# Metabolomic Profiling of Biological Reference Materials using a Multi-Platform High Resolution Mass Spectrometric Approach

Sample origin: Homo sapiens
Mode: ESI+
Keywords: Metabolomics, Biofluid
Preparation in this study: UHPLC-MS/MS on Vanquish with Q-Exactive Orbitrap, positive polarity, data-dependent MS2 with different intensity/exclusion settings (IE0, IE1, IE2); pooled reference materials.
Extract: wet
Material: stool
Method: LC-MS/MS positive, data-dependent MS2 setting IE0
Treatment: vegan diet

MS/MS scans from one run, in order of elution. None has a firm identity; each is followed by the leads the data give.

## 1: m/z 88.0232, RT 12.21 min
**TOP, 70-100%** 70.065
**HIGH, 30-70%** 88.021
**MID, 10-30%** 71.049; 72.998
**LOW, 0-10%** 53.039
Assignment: No formula scored well. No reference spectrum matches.

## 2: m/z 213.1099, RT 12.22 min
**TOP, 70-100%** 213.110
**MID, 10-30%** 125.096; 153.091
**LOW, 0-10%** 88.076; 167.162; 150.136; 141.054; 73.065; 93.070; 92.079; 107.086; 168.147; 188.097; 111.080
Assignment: Fragments with one fitting formula: 141.054 C7H9O3+, 88.076 C4H10NO+, 73.065 C4H9O+. No formula scored well. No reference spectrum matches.

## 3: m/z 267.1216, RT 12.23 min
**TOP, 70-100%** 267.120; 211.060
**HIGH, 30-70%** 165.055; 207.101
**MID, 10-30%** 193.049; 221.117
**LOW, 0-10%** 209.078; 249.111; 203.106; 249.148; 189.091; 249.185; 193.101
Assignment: Mass differences fit CH2O2 to 221.117, C4H8 to 211.060, C2H4O2 to 207.101. Tentative formulas, best first: C14H19O5+ (score 0.88, explains 79%). Under C14H19O5+: peaks explained: 249.111 C14H17O4+, 221.117 C13H17O3+, 211.060 C10H11O5+, 207.101 C12H15O3+, 203.106 C13H15O2+, 193.049 C10H9O4+, 189.091 C12H13O2+, 165.055 C9H9O3+. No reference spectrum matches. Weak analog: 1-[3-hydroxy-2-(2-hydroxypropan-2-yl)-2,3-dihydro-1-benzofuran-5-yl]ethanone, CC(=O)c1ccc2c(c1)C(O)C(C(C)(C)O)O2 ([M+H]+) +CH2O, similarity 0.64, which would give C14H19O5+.

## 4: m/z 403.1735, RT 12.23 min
**TOP, 70-100%** 105.070 [C8H9+]
**HIGH, 30-70%** 121.065 [C8H9O+]
**LOW, 0-10%** 93.070 [C7H9+]
Assignment: C22H27O7+; most likely C22H26O7 as [M+H]+. No structure assigned. Confidence 0.81.
Possible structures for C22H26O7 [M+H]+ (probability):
  Cc1ccc(C2OC3COC(c4ccc(CO)cc4)OC3C(C(O)CO)O2)cc1 (in silico) (15%)
  not listed (85%)

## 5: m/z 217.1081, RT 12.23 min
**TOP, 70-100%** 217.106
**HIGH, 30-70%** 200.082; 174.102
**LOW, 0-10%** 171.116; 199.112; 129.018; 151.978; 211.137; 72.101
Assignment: Mass differences fit NH3 to 200.082, HNCO to 174.102. Tentative formulas, best first: C11H13N4O+ (score 0.96, explains 56%). The first would be C11H12N4O as [M+H]+. Under C11H13N4O+: fragment formulas: 200.082 C11H10N3O+, 174.102 C10H12N3+. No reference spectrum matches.

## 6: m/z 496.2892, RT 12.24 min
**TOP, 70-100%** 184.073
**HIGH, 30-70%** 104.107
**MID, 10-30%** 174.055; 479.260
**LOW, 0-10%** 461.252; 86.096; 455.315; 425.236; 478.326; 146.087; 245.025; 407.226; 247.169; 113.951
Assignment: Tentative formulas, best first: C26H42NO8+ (score 0.60, explains 54%). Under C26H42NO8+: assigned ions: 461.252 C26H37O7+, 247.169 C16H23O2+, 174.055 C10H8NO2+. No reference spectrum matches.

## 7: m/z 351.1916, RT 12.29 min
**TOP, 70-100%** 275.175 [C16H23N2O2+ (loss of C2H4O3)]
**HIGH, 30-70%** 150.091 [C9H12NO+]; 291.170 [C16H23N2O3+ (loss of C2H4O2)]
**MID, 10-30%** 333.220; 293.185 [C16H25N2O3+ (loss of C2H2O2)]; 208.097 [C11H14NO3+]
**LOW, 0-10%** 333.178; 166.086 [C9H12NO2+]; 126.091 [C7H12NO+]; 233.165 [C14H21N2O+]; 173.096 [C12H13O+]
Assignment: Tentative composition C18H27N2O5+. Confidence 0.58.

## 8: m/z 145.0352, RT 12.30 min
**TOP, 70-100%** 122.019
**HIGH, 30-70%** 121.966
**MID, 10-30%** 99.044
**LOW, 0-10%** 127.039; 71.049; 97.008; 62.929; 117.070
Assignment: Fragments with one fitting formula: 99.044 C5H7O2+, 71.049 C4H7O+. No formula scored well. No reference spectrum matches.

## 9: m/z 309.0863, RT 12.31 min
**TOP, 70-100%** 309.087 [C17H13N2O4+ (precursor)]
**HIGH, 30-70%** 281.092 [C16H13N2O3+ (loss of CO)]; 263.081 [C16H11N2O2+ (loss of CH2O2)]
**LOW, 0-10%** 291.196; 126.091
Assignment: Likely Flazin, O=C(O)c1cc2c([nH]c3ccccc32)c(-c2ccc(CO)o2)n1 (C17H12N2O4, [M+H]+). Confidence 0.75.
Possible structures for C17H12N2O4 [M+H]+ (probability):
  Flazin, O=C(O)c1cc2c([nH]c3ccccc32)c(-c2ccc(CO)o2)n1 (75%)
  not listed (25%)

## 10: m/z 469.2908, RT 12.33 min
**TOP, 70-100%** 425.301 [C23H41N2O5+ (loss of CO2)]
**HIGH, 30-70%** 281.186 [C15H25N2O3+]; 327.227 [C17H31N2O4+]; 353.207 [C18H29N2O5+]; 255.207 [C14H27N2O2+]; 469.290 [C24H41N2O7+ (precursor)]
**MID, 10-30%** 84.081 [C5H10N+]; 209.201 [C13H25N2+]; 128.070 [C6H10NO2+]; 192.175 [C13H22N+]; 281.222 [C16H29N2O2+]
**LOW, 0-10%** 283.201 [C15H27N2O3+]; 264.196 [C16H26NO2+]; 126.128 [C8H16N+]
Assignment: Tentative composition C24H41N2O7+. Confidence 0.63.

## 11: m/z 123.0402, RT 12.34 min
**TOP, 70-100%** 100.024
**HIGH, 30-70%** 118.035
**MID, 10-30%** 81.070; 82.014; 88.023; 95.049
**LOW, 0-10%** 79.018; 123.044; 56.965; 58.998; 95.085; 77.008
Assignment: Probably not a sample metabolite as such: magnesium adduct ion, MgC4H7N2O+. Confidence 0.92.

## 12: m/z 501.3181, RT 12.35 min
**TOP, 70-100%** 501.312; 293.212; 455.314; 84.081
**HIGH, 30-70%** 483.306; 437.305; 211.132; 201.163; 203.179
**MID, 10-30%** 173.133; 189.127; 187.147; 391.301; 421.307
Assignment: Mass differences fit CH2O2 to 455.314. Fragments with one fitting formula: 173.133 C13H17+, 84.081 C5H10N+. Possible markers: 84.081 (lysine or pipecolate immonium). No formula scored well. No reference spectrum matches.

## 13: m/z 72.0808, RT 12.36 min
**TOP, 70-100%** 72.081 [C4H10N+ (precursor)]
**HIGH, 30-70%** 55.055 [C4H7+ (loss of NH3)]
**MID, 10-30%** 57.058
Assignment: C4H10N+; most likely C4H9N as [M+H]+. No structure assigned. Confidence 0.92.
Possible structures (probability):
  Pyrrolidine, C1CCNC1 as [M+H]+ (38%)
  1-amino-2-methylpropan-2-ol, CC(C)(O)CN as [M+H-H2O]+ (5%)
  not listed (57%)

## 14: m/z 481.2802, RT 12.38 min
**TOP, 70-100%** 463.268 [C26H39O7+ (loss of H2O)]
**HIGH, 30-70%** 427.247 [C26H35O5+ (loss of 3 H2O)]; 99.044 [C5H7O2+]; 383.349; 409.237 [C26H33O4+ (loss of H8O4)]; 403.249 [C24H35O5+ (loss of C2H6O3)]; 435.275 [C25H39O6+ (loss of CH2O2)]; 421.258 [C24H37O6+ (loss of C2H4O2)]; 445.258 [C26H37O6+ (loss of 2 H2O)]
**MID, 10-30%** 367.188; 367.230; 399.254 [C25H35O4+ (loss of CH6O4)]; 385.241; 391.227 [C26H31O3+ (loss of H10O5)]
Assignment: C26H41O8+; most likely C26H40O8 as [M+H]+. No structure assigned. Confidence 0.81.

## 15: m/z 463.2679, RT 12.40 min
**TOP, 70-100%** 99.044 [C5H7O2+]
**HIGH, 30-70%** 463.271 [C26H39O7+ (precursor)]; 427.248 [C26H35O5+ (loss of 2 H2O)]
**MID, 10-30%** 409.236 [C26H33O4+ (loss of 3 H2O)]; 403.250; 139.075 [C8H11O2+]; 445.256; 367.190 [C23H27O4+ (loss of C3H12O3)]; 133.101 [C10H13+]; 71.049 [C4H7O+]; 173.132 [C13H17+]; 367.227 [C24H31O3+ (loss of C2H8O4)]; 381.242 [C25H33O3+ (loss of CH6O4)]; 227.143 [C16H19O+]
Assignment: C26H39O7+; most likely C26H38O7 as [M+H]+. No structure assigned. Confidence 0.76.

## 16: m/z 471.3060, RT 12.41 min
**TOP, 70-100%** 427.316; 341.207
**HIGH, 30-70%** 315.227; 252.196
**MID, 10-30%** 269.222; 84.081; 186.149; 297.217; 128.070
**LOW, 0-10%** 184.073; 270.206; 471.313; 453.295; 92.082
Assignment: Mass differences fit CO2 to 427.316. Tentative formulas, best first: C24H43N2O7+ (score 0.84, explains 92%). The first would be C24H42N2O7 as [M+H]+. Under C24H43N2O7+: fragments: 453.295 C24H41N2O6+, 427.316 C23H43N2O5+, 341.207 C17H29N2O5+, 315.227 C16H31N2O4+, 297.217 C16H29N2O3+, 270.206 C15H28NO3+, 269.222 C15H29N2O2+, 252.196 C15H26NO2+, 186.149 C10H20NO2+, 128.070 C6H10NO2+, 84.081 C5H10N+. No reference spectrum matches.

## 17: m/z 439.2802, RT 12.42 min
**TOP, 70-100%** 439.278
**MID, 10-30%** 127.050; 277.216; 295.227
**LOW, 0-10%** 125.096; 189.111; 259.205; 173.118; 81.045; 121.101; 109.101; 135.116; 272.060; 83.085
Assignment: Tentative formulas, best first: C23H39N2O6+ (score 0.60, explains 81%). Under C23H39N2O6+: fragments: 295.227 C18H31O3+, 277.216 C18H29O2+, 259.205 C18H27O+, 189.111 C9H17O4+, 173.118 C9H17O3+, 135.116 C10H15+, 127.050 C5H7N2O2+, 125.096 C8H13O+, 121.101 C9H13+, 109.101 C8H13+, 83.085 C6H11+, 81.045 C4H5N2+. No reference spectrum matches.

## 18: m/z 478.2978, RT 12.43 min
**TOP, 70-100%** 380.331 [C27H42N+ (loss of H2O4S)]; 478.298 [C27H44NO4S+ (precursor)]
**MID, 10-30%** 398.341 [C27H44NO+ (loss of SO3)]
**LOW, 0-10%** 53.144
Assignment: Tentative composition C27H44NO4S+. Confidence 0.56.

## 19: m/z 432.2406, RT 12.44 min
**TOP, 70-100%** 146.027 [C5H8NO2S+]
**HIGH, 30-70%** 293.211 [C18H29O3+]; 414.231 [C21H36NO5S+ (loss of H2O)]; 432.241 [C21H38NO6S+ (precursor)]; 242.121 [C12H20NO2S+]; 300.126 [C14H22NO4S+]
**MID, 10-30%** 316.158 [C15H26NO4S+]; 396.221 [C21H34NO4S+ (loss of 2 H2O)]; 298.147 [C15H24NO3S+]; 173.117 [C9H17O3+]
**LOW, 0-10%** 276.126 [C12H22NO4S+]; 139.112 [C9H15O+]; 270.152 [C14H24NO2S+]; 368.224
Assignment: C21H38NO6S+; most likely C21H37NO6S as [M+H]+. No structure assigned. Confidence 0.89.

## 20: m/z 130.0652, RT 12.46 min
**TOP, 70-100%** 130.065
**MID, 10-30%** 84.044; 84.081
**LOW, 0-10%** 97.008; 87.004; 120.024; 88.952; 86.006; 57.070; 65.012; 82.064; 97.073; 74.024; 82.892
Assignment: Tentative composition C9H8N+. Possibly formed in the source.

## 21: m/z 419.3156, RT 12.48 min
**TOP, 70-100%** 71.086 [C5H11+]; 149.023 [C8H5O3+]
**HIGH, 30-70%** 85.101 [C6H13+]; 57.070 [C4H9+]
**MID, 10-30%** 361.173; 123.055; 401.231
**LOW, 0-10%** 105.070 [C8H9+]; 184.075; 293.256; 81.070 [C6H9+]; 330.013; 139.978; 92.080
Assignment: C26H43O4+; most likely C26H42O4 as [M+H]+. No structure assigned. Likely class: Benzene and substituted derivatives. Confidence 0.94.
Possible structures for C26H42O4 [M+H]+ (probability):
  Diisononyl phthalate, CC(C)CCCCCCOC(=O)c1ccccc1C(=O)OCCCCCCC(C)C (30%)
  Bis(3,5,5-trimethylhexyl) phthalate, CC(CCOC(=O)c1ccccc1C(=O)OCCC(C)CC(C)(C)C)CC(C)(C)C (5%)
  bis(2,4-dimethylheptyl) benzene-1,2-dicarboxylate, CCCC(C)CC(C)COC(=O)c1ccccc1C(=O)OCC(C)CC(C)CCC (3%)
  not listed (62%)

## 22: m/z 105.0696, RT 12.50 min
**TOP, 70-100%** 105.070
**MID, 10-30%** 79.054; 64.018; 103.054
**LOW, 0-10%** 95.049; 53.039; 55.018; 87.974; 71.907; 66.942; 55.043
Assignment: Ion formula C8H9+; adduct and structure open.

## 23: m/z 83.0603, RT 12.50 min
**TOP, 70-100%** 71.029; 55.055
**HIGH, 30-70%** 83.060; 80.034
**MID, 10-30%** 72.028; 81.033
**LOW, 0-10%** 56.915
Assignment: C4H7N2+; most likely C4H6N2 as [M+H]+. No structure assigned.

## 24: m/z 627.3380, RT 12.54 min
**TOP, 70-100%** 291.170 [C16H23N2O3+]; 184.097 [C9H14NO3+]
**HIGH, 30-70%** 126.091 [C7H12NO+]; 166.086 [C9H12NO2+]; 309.180 [C16H25N2O4+]
**MID, 10-30%** 275.175 [C16H23N2O2+]; 293.184; 150.092 [C9H12NO+]
**LOW, 0-10%** 168.102 [C9H14NO2+]; 83.086 [C6H11+]
Assignment: Tentative composition C33H47N4O8+. Confidence 0.81.

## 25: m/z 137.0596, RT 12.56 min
**TOP, 70-100%** 137.060 [C8H9O2+ (precursor)]
**HIGH, 30-70%** 95.085; 81.070 [C6H9+ (loss of C2O2)]
**MID, 10-30%** 109.065 [C7H9O+ (loss of CO)]
**LOW, 0-10%** 93.070 [C7H9+ (loss of CO2)]; 57.070; 91.054 [C7H7+ (loss of CH2O2)]; 109.101; 67.054 [C5H7+ (loss of C3H2O2)]; 119.049 [C8H7O+ (loss of H2O)]; 79.054 [C6H7+ (loss of C2H2O2)]; 95.049 [C6H7O+ (loss of C2H2O)]
Assignment: Ion formula C8H9O2+; adduct and structure open. Confidence 1.00.

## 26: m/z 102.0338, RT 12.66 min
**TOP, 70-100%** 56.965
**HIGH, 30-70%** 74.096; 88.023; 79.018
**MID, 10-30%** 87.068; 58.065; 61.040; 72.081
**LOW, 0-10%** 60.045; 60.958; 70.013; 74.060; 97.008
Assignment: No formula scored well. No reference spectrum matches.

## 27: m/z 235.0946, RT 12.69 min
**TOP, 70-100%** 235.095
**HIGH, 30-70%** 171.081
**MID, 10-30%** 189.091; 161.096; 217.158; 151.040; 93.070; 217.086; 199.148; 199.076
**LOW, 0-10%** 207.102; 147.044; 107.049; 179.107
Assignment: Tentative composition C11H16NaO4+. Another ion of the same compound would help confirm this.

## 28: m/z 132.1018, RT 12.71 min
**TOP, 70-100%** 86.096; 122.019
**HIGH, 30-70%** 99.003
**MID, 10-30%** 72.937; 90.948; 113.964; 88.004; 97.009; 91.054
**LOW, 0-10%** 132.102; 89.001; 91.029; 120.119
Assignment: Ion formula C6H14NO2+; adduct and structure open. This scan alone may not settle the call. Much of the strong signal is not assigned to this ion.

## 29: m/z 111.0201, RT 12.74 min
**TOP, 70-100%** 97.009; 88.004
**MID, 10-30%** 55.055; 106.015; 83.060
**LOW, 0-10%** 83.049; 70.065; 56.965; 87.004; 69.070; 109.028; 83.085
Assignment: Tentative composition C4H8KO+. Another ion of the same compound would help confirm this. Much of the strong signal is not assigned to this ion.
